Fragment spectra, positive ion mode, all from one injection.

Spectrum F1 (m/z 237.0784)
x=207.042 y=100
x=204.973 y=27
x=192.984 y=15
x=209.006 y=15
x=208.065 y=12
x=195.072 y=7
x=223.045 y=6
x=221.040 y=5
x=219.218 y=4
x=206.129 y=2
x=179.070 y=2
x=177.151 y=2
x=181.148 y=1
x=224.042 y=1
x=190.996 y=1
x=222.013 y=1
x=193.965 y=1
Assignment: Reads as siloxane background ion. This scan alone may not settle the call. RT = 686 s

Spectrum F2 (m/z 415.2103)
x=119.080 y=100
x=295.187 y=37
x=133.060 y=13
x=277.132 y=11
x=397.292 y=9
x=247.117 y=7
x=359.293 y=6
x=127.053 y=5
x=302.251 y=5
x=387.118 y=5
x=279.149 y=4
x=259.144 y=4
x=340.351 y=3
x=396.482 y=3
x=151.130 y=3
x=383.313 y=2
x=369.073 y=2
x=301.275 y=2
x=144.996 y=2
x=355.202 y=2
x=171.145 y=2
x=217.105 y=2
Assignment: Best ion formula, uncertain: C24H31O6+. This scan alone may not settle the call. Much of the strong signal is not assigned to this ion. RT = 688 s

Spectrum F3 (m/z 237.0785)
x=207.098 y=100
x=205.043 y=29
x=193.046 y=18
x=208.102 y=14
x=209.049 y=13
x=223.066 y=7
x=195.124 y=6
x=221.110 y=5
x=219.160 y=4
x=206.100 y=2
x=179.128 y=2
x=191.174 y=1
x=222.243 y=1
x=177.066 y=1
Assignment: Reads as siloxane background ion. This scan alone may not settle the call. RT = 687 s

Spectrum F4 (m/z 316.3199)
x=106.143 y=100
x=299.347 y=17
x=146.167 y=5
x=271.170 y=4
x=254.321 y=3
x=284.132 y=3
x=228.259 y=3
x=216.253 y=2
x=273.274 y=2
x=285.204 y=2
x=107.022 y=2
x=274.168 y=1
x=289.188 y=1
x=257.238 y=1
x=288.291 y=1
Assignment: Best ion formula, uncertain: C19H42NO2+. This scan alone may not settle the call. Much of the strong signal is not assigned to this ion. RT = 686 s

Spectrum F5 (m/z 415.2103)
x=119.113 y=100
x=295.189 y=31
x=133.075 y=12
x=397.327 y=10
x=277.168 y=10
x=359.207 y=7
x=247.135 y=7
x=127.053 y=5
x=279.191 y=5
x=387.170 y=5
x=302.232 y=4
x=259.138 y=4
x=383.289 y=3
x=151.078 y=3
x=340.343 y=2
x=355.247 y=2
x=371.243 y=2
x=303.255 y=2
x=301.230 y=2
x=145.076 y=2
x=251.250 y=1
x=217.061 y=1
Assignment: Best ion formula, uncertain: C24H31O6+. This scan alone may not settle the call. Much of the strong signal is not assigned to this ion. RT = 690 s

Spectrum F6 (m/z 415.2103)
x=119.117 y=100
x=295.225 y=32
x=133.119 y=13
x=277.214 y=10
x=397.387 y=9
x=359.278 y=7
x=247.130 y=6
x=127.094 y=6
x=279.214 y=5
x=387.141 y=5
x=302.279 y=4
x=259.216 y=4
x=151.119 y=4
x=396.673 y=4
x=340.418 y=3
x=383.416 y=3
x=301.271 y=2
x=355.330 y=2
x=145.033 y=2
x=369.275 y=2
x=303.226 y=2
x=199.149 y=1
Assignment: Best ion formula, uncertain: C24H31O6+. This scan alone may not settle the call. Much of the strong signal is not assigned to this ion. RT = 689 s

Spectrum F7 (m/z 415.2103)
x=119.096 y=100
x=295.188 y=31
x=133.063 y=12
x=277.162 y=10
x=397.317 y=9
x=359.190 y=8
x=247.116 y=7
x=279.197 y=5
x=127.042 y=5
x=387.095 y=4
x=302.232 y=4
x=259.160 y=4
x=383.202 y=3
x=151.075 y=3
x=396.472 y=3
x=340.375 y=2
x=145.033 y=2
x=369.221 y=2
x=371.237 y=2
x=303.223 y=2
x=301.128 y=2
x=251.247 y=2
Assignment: Best ion formula, uncertain: C24H31O6+. This scan alone may not settle the call. Much of the strong signal is not assigned to this ion. RT = 692 s

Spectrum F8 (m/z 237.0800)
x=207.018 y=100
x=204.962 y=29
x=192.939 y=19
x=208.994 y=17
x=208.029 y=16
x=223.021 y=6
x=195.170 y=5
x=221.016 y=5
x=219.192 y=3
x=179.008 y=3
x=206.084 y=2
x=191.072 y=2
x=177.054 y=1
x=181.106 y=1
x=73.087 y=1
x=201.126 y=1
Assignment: Reads as siloxane background ion. This scan alone may not settle the call. RT = 691 s

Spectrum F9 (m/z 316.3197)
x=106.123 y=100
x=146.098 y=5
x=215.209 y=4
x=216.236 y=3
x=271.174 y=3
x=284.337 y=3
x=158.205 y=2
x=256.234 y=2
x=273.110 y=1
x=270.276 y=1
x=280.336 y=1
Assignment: Best ion formula, uncertain: C19H42NO2+. This scan alone may not settle the call. Much of the strong signal is not assigned to this ion. RT = 685 s

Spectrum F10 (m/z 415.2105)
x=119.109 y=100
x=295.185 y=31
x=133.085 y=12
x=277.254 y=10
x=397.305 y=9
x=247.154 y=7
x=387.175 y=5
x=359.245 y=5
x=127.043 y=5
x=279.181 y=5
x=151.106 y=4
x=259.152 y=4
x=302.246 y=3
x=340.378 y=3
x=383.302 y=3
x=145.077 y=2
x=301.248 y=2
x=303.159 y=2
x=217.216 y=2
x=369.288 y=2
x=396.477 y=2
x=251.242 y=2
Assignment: Best ion formula, uncertain: C22H32NaO6+. This scan alone may not settle the call. Much of the strong signal is not assigned to this ion. RT = 687 s

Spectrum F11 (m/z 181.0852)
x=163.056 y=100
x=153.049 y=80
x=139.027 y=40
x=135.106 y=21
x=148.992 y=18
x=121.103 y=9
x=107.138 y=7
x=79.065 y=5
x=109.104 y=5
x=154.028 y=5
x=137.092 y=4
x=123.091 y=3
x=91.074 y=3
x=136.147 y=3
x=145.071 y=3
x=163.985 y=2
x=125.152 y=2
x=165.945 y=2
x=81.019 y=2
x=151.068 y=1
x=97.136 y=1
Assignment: Best ion formula, uncertain: C10H13O3+. This scan alone may not settle the call. Much of the strong signal is not assigned to this ion. RT = 684 s

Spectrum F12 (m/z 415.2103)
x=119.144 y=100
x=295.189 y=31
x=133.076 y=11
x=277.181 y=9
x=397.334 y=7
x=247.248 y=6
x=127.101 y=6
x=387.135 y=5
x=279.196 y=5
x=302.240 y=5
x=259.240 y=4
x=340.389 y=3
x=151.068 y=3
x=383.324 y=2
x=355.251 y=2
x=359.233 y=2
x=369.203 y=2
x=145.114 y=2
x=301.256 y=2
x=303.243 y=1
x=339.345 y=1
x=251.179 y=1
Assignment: Best ion formula, uncertain: C22H32NaO6+. This scan alone may not settle the call. Much of the strong signal is not assigned to this ion. RT = 686 s

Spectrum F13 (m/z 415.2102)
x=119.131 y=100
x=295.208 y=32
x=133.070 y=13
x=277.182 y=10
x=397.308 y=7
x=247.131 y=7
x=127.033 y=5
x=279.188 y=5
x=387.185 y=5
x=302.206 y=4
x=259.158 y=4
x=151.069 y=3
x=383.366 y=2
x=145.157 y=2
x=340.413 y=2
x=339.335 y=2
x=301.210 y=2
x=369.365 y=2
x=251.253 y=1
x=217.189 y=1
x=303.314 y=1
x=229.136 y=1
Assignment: Best ion formula, uncertain: C24H31O6+. This scan alone may not settle the call. Much of the strong signal is not assigned to this ion. RT = 685 s

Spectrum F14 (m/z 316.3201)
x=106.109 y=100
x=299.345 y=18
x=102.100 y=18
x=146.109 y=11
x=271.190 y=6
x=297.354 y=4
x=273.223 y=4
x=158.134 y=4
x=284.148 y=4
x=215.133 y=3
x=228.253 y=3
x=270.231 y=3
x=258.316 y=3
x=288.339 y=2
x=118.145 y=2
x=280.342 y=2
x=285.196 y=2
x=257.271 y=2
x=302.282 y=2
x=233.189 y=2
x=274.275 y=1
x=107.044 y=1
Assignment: Best ion formula, uncertain: C19H42NO2+. This scan alone may not settle the call. Much of the strong signal is not assigned to this ion. RT = 687 s

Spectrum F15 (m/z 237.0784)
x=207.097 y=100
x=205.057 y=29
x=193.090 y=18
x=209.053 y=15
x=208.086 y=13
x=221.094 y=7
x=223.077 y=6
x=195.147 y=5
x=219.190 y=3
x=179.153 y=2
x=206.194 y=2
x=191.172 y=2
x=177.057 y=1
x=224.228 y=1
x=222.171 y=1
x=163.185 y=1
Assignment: Reads as siloxane background ion. This scan alone may not settle the call. RT = 689 s

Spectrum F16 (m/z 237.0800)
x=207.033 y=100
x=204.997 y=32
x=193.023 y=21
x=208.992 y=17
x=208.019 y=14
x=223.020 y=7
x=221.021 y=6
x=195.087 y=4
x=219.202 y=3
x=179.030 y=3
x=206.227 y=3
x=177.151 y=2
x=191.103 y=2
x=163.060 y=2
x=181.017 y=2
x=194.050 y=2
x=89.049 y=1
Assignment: Reads as siloxane background ion. This scan alone may not settle the call. RT = 692 s

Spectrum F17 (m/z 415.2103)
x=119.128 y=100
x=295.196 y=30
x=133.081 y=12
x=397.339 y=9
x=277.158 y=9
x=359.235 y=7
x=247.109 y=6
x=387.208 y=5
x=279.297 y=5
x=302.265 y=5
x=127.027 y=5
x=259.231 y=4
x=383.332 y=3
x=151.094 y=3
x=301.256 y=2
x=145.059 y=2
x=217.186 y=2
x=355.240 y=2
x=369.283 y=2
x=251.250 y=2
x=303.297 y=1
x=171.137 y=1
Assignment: Best ion formula, uncertain: C24H31O6+. This scan alone may not settle the call. Much of the strong signal is not assigned to this ion. RT = 691 s

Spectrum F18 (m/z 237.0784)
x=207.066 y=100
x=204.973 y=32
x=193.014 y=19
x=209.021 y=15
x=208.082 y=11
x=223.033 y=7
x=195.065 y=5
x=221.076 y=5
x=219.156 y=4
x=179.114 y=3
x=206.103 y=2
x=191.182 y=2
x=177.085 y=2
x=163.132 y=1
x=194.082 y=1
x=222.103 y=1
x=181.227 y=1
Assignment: Reads as siloxane background ion. This scan alone may not settle the call. RT = 689 s

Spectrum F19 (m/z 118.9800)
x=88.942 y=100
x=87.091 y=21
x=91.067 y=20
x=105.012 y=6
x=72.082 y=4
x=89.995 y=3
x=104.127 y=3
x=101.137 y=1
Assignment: Reads as inorganic or metal-containing ion. This scan alone may not settle the call. RT = 689 s

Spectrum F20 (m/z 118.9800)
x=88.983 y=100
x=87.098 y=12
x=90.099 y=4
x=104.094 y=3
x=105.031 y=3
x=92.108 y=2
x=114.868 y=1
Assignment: Reads as inorganic or metal-containing ion. This scan alone may not settle the call. RT = 688 s

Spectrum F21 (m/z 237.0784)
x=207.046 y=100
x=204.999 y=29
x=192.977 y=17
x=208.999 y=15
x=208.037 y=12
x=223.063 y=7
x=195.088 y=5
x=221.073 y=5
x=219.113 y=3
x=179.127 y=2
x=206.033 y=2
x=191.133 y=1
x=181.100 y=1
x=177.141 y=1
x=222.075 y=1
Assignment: Reads as siloxane background ion. This scan alone may not settle the call. RT = 690 s

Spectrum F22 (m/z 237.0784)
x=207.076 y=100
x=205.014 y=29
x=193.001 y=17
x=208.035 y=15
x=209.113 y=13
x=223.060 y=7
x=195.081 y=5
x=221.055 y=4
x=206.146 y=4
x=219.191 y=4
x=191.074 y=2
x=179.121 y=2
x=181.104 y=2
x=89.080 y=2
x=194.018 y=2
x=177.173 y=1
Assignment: Reads as siloxane background ion. This scan alone may not settle the call. RT = 688 s

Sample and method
Source: Homo sapiens
MS platform: LTQ Orbitrap Velos (Thermo Scientific)
Material: maternal plasma
Dataset: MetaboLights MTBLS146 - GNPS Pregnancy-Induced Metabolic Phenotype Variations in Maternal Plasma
